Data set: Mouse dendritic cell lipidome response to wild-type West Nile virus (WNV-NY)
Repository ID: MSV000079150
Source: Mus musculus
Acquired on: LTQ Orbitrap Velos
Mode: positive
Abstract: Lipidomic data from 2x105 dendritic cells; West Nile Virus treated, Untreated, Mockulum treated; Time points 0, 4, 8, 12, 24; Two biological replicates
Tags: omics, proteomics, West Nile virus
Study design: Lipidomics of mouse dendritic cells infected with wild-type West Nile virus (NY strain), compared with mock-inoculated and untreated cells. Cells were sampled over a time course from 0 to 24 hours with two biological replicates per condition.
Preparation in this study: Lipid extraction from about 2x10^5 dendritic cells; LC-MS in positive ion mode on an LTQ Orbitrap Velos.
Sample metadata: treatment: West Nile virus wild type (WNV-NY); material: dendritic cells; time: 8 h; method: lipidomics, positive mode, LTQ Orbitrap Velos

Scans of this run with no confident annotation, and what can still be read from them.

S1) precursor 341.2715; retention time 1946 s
**S, 50-100%** 287.224 [C16H31O4+] 341.271 [C20H37O4+ (precursor)]
**M, 10-50%** 95.086 [C7H11+] 205.197 [C15H25+] 223.207 [C15H27O+] 251.203 [C16H27O2+] 269.213 [C16H29O3+] 323.261 [C20H35O3+]
**W, 0-10%** 109.102 [C8H13+] 121.102 [C9H13+] 123.118 [C9H15+] 125.097 [C8H13O+] 135.118 [C10H15+] 139.113 [C9H15O+] 149.134 [C11H17+] 153.129 [C10H17O+] 167.144 [C11H19O+] 233.192
Annotation: Best ion formula, uncertain: C20H37O4+. The call may need more than this one scan.

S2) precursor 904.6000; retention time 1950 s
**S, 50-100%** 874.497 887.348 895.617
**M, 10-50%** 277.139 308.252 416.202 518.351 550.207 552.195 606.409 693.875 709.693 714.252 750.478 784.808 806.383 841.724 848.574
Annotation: Best ion formula, uncertain: C47H87NO13P+. Much of the strong signal is not assigned to this ion.

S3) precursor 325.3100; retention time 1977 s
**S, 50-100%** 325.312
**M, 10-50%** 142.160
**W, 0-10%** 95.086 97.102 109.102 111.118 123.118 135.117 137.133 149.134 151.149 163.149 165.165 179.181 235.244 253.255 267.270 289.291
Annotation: Low-mass fragments fit 165.165 C12H21+, 151.149 C11H19+, 137.133 C10H17+, 123.118 C9H15+, 111.118 C8H15+, 109.102 C8H13+, 97.102 C7H13+, 95.086 C7H11+. No confident formula. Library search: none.

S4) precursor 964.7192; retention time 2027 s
**S, 50-100%** 133.087 [C6H13O3+]
**M, 10-50%** 117.092 [C6H13O2+] 177.113 [C8H17O4+]
**W, 0-10%** 97.102 [C7H13+] 131.071 [C6H11O3+] 207.186 213.149 474.114 504.672 510.309 [C27H44NO8+] 702.790 745.967 803.994 809.797 816.553 918.049 941.882
Annotation: Tentatively CCCCCCCCCCCCCCCCOCCOCCOCCOCCOCCOCCOCCOCCOCCOCCOCCOCCOCCOCCOCCOCCO or a related isomer (C48H98O17, [M+NH4]+). Likely class: Organooxygen compounds.
Structure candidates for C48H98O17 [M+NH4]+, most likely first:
- CCCCCCCCCCCCCCCCOCCOCCOCCOCCOCCOCCOCCOCCOCCOCCOCCOCCOCCOCCOCCOCCO, p=28%
- other, p=72%

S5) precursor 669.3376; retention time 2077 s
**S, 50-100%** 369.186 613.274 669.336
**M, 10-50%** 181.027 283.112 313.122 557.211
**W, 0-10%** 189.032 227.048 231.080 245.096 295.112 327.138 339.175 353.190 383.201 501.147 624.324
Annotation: Losses from the precursor: C4H8 to 613.274. Tentative formulas, best first: C41H46N2NaO5+ (100% of fragment height). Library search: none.

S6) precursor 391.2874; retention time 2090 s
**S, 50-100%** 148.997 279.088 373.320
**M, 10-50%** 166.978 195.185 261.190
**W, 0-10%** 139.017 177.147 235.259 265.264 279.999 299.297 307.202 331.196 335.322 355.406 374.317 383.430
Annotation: Best ion formula, uncertain: C24H39O4+. Much of the strong signal is not assigned to this ion.

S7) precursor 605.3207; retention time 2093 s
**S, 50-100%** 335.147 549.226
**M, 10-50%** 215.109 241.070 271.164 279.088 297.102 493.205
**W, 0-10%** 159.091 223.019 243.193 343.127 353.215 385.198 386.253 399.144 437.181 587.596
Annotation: The ion is C33H51O6P2+. A better scan would help confirm this.

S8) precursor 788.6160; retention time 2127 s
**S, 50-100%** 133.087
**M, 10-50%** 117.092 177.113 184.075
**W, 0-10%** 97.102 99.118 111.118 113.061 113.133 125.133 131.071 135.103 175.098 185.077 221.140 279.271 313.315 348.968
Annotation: Low-mass fragments fit 133.087 C6H13O3+, 117.092 C6H13O2+, 111.118 C8H15+, 97.102 C7H13+. No confident formula. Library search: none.
